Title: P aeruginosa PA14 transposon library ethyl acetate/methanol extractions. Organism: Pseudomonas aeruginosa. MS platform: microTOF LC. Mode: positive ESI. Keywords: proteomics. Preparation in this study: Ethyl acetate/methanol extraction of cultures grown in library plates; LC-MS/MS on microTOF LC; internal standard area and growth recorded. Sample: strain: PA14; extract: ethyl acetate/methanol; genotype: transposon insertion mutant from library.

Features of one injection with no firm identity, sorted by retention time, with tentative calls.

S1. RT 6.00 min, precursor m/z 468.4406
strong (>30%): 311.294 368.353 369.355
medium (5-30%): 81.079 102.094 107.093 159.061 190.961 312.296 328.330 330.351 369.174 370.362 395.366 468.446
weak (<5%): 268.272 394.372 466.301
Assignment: Peaks explained: 368.353 C23H46NO2+, 311.294 C20H39O2+. Likely CCCCCCCCCCCCCCCCCC(=O)OCCN1C(C)(C)CC(O)CC1(C)C or a close isomer (C29H57NO3, [M+H]+). Class: Fatty Acyls. (p = 0.73).
Ranked candidates for C29H57NO3 [M+H]+: CCCCCCCCCCCCCCCCCC(=O)OCCN1C(C)(C)CC(O)CC1(C)C 73% | not listed 27%

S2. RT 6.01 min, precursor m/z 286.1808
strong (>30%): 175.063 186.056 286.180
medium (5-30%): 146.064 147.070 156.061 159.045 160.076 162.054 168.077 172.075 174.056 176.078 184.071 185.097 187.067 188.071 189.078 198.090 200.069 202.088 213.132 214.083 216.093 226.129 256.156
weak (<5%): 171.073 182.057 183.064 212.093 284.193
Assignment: C18H24NO2+; most likely C18H23NO2 as [M+H]+. No structure assigned. (p = 0.87).
Ranked candidates for C18H23NO2 [M+H]+: 1-hydroxy-2-(non-1-en-1-yl)quinolin-4-one, CCCCCCCC=Cc1cc(=O)c2ccccc2n1O 21% | 1-hydroxy-2-[(E)-non-2-enyl]quinolin-4-one, CCCCCCC=CCc1cc(=O)c2ccccc2n1O 6% | not listed 73%

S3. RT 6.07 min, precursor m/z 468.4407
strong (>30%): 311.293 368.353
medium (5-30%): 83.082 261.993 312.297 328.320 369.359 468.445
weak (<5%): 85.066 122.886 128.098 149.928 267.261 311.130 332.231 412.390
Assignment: [M+H]+ of C29H57NO3; a weak lead is CCCCCCCCCCCCCCCCCC(=O)OCCN1C(C)(C)CC(O)CC1(C)C or something close to it. Class: Fatty Acyls. (p = 0.60).
Ranked candidates for C29H57NO3 [M+H]+: CCCCCCCCCCCCCCCCCC(=O)OCCN1C(C)(C)CC(O)CC1(C)C 60% | not listed 40%

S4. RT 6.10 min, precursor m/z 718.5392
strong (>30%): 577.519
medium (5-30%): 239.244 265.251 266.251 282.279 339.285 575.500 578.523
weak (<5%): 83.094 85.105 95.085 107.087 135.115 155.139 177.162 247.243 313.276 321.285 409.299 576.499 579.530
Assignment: Probably PE 34:1, C39H76NO8P, as [M+H]+. (p = 0.75)

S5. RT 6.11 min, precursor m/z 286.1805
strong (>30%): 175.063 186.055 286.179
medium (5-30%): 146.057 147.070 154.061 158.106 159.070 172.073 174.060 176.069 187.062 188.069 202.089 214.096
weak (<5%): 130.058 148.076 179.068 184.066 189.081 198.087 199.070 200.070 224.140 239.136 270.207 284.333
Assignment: Probably not a sample metabolite as such: calcium adduct ion, CaC15H29NNa+. (p = 0.79)

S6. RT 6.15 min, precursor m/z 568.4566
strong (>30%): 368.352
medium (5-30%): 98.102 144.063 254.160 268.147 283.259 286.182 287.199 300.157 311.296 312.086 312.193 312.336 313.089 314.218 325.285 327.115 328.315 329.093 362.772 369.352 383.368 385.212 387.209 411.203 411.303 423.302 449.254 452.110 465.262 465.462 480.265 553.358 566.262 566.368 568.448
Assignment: C33H62NO6+; most likely C33H61NO6 as [M+H]+. No structure assigned. This scan alone may not settle the call. (p = 0.73).
Ranked candidates for C33H61NO6 [M+H]+: CCCCCCCCCCCCCCCCCC(=O)OCCN1C(C)(C)CC(OC(=O)CCC(=O)O)CC1(C)C (in silico) 15% | not listed 85%

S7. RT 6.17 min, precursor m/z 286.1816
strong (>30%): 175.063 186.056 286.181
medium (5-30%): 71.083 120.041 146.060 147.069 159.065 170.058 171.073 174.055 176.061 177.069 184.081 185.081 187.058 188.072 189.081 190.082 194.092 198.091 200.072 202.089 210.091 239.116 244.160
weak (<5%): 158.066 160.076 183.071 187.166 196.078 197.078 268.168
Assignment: Fragments: 200.072 C12H10NO2+, 186.056 C11H8NO2+, 146.060 C9H8NO+. Best ion formula, uncertain: C18H24NO2+. (p = 0.90)

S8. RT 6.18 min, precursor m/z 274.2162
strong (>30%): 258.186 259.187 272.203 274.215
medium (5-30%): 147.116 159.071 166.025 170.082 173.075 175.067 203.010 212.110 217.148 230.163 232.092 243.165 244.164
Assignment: Ion formula C18H28NO+; adduct and structure open. This scan alone may not settle the call.

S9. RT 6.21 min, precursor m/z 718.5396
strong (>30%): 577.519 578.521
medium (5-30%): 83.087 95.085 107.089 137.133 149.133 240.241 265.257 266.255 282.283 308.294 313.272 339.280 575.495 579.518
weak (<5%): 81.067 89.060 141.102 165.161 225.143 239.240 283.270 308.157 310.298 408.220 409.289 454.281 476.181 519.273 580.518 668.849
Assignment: Main product ions: 577.519 C37H69O4+, 313.272 C19H37O3+, 308.294 C20H38NO+, 83.087 C6H11+. C39H77NO8P+; most likely C39H76NO8P as [M+H]+. No structure assigned. Class: Glycerophospholipids. (p = 0.98)

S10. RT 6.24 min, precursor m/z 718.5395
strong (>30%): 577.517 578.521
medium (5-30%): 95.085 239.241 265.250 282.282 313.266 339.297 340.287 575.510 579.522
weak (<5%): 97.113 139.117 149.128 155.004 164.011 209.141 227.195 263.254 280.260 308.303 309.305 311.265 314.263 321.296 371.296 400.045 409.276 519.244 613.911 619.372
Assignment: C39H77NO8P+; most likely C39H76NO8P as [M+H]+. No structure assigned. Class: Glycerophospholipids. (p = 0.99)

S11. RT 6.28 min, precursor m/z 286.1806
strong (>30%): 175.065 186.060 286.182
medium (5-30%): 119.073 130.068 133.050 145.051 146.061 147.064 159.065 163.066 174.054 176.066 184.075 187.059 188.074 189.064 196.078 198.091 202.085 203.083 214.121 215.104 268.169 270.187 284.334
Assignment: C18H24NO2+; most likely C18H23NO2 as [M+H]+. No structure assigned.

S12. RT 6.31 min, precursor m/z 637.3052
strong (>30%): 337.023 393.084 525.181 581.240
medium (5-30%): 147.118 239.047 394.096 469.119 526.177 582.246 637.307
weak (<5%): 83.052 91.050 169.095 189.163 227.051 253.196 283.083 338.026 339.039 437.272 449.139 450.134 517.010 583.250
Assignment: Fragments: 581.240 C29H43O8P2+, 525.181 C25H35O8P2+, 469.119 C21H27O8P2+, 393.084 C15H23O8P2+, 189.163 C14H21+, 147.118 C11H15+. Best ion formula, uncertain: C33H51O8P2+. (p = 0.58).
Ranked candidates for C33H50O8P2 [M+H]+: CC(C)(C)c1ccc(OP2(=O)OCC3(CO2)COP(=O)(Oc2ccc(C(C)(C)C)cc2C(C)(C)C)OC3)c(C(C)(C)C)c1 47% | not listed 53%

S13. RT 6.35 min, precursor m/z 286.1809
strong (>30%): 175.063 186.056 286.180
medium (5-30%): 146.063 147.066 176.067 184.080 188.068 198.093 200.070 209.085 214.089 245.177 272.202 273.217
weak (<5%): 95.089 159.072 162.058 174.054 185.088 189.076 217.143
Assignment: Probably not a sample metabolite as such: calcium adduct ion, CaC15H29NNa+. (p = 0.79)

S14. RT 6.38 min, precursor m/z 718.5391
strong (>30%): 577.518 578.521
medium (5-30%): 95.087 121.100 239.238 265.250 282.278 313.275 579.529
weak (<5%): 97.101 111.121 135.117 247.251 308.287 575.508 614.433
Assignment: Best ion formula, uncertain: C39H77NO8P+. This scan alone may not settle the call. (p = 0.80)

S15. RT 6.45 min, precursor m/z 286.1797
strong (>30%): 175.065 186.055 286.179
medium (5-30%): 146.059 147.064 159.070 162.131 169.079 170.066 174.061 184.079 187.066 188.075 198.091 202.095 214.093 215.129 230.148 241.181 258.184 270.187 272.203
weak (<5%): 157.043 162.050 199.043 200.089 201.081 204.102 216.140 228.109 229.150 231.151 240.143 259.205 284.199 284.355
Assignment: Best ion formula, uncertain: C18H24NO2+. (p = 0.67).
Ranked candidates for C18H23NO2 [M+H]+: 1-hydroxy-2-(non-1-en-1-yl)quinolin-4-one, CCCCCCCC=Cc1cc(=O)c2ccccc2n1O 21% | not listed 79%
